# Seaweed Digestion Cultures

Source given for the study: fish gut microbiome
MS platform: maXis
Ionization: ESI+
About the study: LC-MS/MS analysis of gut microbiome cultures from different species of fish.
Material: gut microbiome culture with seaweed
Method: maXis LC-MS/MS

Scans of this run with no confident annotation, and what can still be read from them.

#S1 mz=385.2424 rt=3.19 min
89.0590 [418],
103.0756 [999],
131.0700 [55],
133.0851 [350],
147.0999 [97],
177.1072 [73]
Tentatively COCCOCCOCCOCCOCCOCCOCCOCCO (C17H36O9, [M+H]+). (p = 0.67).
Chance of each structure for C17H36O9 [M+H]+: COCCOCCOCCOCCOCCOCCOCCOCCO 0.67; not listed 0.33
Assigned peaks: 133.0851 C6H13O3+; 131.0700 C6H11O3+; 103.0756 C5H11O2+; 89.0590 C4H9O2+

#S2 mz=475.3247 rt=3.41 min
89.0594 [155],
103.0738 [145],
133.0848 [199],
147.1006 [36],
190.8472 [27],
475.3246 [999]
Tentatively O=C1CCCCC(=O)NCCCCCCNC(=O)CCCCC(=O)NCCCCCCN1 (C24H44N4O4, [M+Na]+). Another ion of the same compound would help confirm this. (p = 0.62)

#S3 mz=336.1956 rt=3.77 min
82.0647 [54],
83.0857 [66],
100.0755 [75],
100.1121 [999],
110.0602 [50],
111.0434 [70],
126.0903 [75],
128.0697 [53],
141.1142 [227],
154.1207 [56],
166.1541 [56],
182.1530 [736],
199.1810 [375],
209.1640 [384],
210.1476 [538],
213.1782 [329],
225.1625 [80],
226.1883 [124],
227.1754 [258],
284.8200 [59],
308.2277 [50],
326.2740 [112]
Fragments with one fitting formula: 100.1121 C6H14N+, 83.0857 C6H11+.

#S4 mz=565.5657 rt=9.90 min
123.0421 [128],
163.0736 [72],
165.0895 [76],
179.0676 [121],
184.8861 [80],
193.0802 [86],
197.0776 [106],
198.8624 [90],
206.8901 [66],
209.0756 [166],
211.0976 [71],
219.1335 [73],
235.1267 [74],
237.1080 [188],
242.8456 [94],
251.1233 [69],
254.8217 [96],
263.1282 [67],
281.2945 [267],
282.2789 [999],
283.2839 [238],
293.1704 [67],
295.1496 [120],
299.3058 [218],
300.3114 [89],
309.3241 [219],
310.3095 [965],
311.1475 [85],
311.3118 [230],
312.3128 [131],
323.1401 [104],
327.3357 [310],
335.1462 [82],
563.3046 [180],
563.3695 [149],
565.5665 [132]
Ion formula probably C36H73N2O2+. (p = 0.59).
Chance of each structure for C36H72N2O2 [M+H]+: N-[2-(hexadecanoylamino)ethyl]octadecanamide, CCCCCCCCCCCCCCCCCC(=O)NCCNC(=O)CCCCCCCCCCCCCCC 0.39; N-[4-(hexadecanoylamino)butyl]hexadecanamide, CCCCCCCCCCCCCCCC(=O)NCCCCNC(=O)CCCCCCCCCCCCCCC 0.05; not listed 0.56
Assigned peaks: 565.5665 C36H73N2O2+ precursor; 327.3357 C20H43N2O+; 310.3095 C20H40NO+; 299.3058 C18H39N2O+; 282.2789 C18H36NO+; 281.2945 C18H37N2+
